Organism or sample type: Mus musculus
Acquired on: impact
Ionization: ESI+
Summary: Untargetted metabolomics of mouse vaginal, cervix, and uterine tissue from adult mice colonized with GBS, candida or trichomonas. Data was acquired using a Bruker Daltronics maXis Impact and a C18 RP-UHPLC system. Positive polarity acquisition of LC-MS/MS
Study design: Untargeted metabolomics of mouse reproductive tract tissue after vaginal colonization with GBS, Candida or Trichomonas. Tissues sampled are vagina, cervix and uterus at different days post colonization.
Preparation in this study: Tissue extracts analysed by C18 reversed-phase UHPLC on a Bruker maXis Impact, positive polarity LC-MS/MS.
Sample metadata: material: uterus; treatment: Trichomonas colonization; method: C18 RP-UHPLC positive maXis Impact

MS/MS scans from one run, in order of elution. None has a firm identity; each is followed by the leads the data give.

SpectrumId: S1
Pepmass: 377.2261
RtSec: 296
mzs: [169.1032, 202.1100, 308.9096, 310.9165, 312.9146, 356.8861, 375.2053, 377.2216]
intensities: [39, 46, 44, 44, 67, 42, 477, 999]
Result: Best ion formula, uncertain: C24H29N2O2+. A better scan would help confirm this.

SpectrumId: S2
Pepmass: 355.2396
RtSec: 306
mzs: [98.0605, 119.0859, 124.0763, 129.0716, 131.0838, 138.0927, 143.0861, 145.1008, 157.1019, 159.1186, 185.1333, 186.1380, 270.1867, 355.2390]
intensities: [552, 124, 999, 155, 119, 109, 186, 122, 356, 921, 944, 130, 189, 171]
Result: Best ion formula, uncertain: C22H31N2O2+. Estimated probability 0.77.
Annotated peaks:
270.1867: C18H24NO+ (C4H7NO lost)
185.1333: C14H17+
159.1186: C12H15+
157.1019: C12H13+
145.1008: C11H13+
143.0861: C11H11+
138.0927: C8H12NO+
129.0716: C10H9+
124.0763: C7H10NO+
119.0859: C9H11+
98.0605: C5H8NO+

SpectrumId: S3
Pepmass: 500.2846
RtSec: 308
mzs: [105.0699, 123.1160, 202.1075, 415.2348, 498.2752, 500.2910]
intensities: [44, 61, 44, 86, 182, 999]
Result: Low-mass fragments fit 105.0699 C8H9+. Ranked ion formulas (unconfirmed): C25H42NO9+ 0.32. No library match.
